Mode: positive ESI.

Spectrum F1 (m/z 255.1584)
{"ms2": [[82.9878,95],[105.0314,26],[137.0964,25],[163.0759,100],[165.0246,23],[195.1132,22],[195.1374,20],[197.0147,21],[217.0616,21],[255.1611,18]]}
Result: Precursor loses C2H4O2 to 195.1374. Small ions: 137.0964 C9H13O+. No formula scored well. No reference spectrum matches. RT = 229 s

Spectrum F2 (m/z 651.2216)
{"ms2": [[163.0770,14],[337.1050,100,"C18H18NaO5+"],[337.2024,10],[338.1106,17],[339.1050,8,"C14H20NaO8+"],[355.2553,8],[357.1649,7],[365.2079,9],[648.3677,9],[649.4097,12]]}
Result: Tentative composition C36H36NaO10+. RT = 230 s

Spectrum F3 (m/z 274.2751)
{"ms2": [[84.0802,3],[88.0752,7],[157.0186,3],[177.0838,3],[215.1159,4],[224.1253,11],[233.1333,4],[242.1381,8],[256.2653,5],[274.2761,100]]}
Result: Small ions: 88.0752 C4H10NO+. No formula scored well. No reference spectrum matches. RT = 231 s

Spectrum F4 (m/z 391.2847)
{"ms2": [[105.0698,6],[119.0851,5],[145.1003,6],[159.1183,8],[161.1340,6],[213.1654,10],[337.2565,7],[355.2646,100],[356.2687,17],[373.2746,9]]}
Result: Ion formula C24H39O4+; adduct and structure open. RT = 232 s

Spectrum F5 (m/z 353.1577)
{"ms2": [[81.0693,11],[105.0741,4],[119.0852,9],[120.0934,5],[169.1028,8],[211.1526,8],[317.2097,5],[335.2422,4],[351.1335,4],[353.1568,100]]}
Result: Tentative composition C16H26NaO7+. RT = 235 s

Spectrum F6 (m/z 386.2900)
{"ms2": [[81.0682,5],[95.0858,11,"C7H11+"],[105.0695,33,"C8H9+"],[106.0750,6],[109.1015,19,"C8H13+"],[121.0647,7,"C8H9O+"],[129.0561,9,"C9H7N+•"],[144.1028,6],[183.1712,11],[386.2911,100,"C21H40NO5+ (precursor)"]]}
Result: Tentative composition C21H40NO5+. A better scan would help confirm this. RT = 237 s.
Ranked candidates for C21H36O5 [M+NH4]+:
- 0.21 Carboprost, CCCCCC(C)(O)C=CC1C(O)CC(O)C1CC=CCCCC(=O)O
- 0.03 CCCCCC(O)C=CC1C(O)CC(O)C1CC=CCCCC(=O)OC
- 0.03 CCCCCC(C=CC1C(O)CC(O)C1CC=CCCCC(=O)O)OC
- 0.73 something else

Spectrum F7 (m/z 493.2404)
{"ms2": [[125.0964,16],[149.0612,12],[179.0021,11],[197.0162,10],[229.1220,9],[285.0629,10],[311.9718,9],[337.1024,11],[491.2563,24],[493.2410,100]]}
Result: No formula scored well. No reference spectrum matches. RT = 238 s

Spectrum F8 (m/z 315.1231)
{"ms2": [[77.0380,8,"C6H5+ phenyl"],[105.0341,37,"C7H5O+ benzoyl"],[105.0700,6,"C8H9+"],[106.0380,3],[135.0781,2],[149.0601,100,"C9H9O2+ (piece *CCOC(=O)c1ccccc1)"],[150.0646,12],[209.1185,3],[282.3356,3],[313.2267,3]]}
Result: Likely Diethylene glycol dibenzoate, O=C(OCCOCCOC(=O)c1ccccc1)c1ccccc1 (C18H18O5, [M+H]+). RT = 239 s.
Ranked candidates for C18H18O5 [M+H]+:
- 0.80 Diethylene glycol dibenzoate, O=C(OCCOCCOC(=O)c1ccccc1)c1ccccc1
- 0.20 something else

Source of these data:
Species: Homo sapiens
MS platform: maXis
Study design: Longitudinal fecal metabolomics of human infant stool samples collected at about months of age. The design is observational, with sample groups such as delivery mode (C-section or vaginal) and recent antibiotic use.
Preparation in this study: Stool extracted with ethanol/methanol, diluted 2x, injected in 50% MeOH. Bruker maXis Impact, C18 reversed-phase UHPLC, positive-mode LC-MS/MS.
Sample: material: stool; treatment: antibiotic use within <1 week; extract: 90% EtOH; clinical group: born by C-section
Dataset: CMI - UVA Fecal Metabolomics Longitudinal Dataset
